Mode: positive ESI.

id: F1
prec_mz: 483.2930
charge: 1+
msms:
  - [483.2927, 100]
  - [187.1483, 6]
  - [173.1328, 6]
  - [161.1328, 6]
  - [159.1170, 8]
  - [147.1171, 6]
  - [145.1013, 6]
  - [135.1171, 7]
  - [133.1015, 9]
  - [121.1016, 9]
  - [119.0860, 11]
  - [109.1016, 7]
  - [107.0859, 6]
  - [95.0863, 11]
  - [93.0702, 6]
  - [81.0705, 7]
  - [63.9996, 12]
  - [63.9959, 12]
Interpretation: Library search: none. Formula: undetermined. Low-mass fragments fit 119.0860 C9H11+, 109.1016 C8H13+, 107.0859 C8H11+, 95.0863 C7H11+, 93.0702 C7H9+, 81.0705 C6H9+. tR 4.9 min.

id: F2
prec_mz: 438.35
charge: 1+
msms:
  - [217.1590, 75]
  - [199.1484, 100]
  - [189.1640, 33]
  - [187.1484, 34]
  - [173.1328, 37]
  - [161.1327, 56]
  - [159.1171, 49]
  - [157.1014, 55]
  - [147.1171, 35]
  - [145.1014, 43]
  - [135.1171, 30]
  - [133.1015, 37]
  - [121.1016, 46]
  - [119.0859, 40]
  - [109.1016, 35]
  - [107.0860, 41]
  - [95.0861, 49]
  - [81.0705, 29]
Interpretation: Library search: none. Formula: undetermined. Low-mass fragments fit 157.1014 C12H13+, 119.0859 C9H11+, 109.1016 C8H13+, 107.0860 C8H11+, 95.0861 C7H11+, 81.0705 C6H9+. tR 4.9 min.

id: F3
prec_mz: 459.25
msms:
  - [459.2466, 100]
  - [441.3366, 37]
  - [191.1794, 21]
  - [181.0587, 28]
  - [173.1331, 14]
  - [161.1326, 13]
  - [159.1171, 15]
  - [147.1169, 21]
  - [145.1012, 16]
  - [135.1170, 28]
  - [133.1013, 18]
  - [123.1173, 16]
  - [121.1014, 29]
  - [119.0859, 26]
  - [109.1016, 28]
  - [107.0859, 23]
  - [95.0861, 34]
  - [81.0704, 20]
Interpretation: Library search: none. Formula: undetermined. Low-mass fragments fit 119.0859 C9H11+, 109.1016 C8H13+, 107.0859 C8H11+, 95.0861 C7H11+, 81.0704 C6H9+. tR 4.9 min.

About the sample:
Organism or sample type: Euphorbiaceae
Instrument: Q-Exactive Plus
Preparation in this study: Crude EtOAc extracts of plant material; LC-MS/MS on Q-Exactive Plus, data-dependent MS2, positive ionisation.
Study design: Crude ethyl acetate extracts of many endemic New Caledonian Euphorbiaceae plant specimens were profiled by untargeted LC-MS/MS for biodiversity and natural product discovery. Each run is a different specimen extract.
Run details: setting: New Caledonia; extract: ethyl acetate; material: plant crude extract; method: Q-Exactive Plus, ddMS2, positive mode
Study: New Caledonian Euphorbiaceae part2
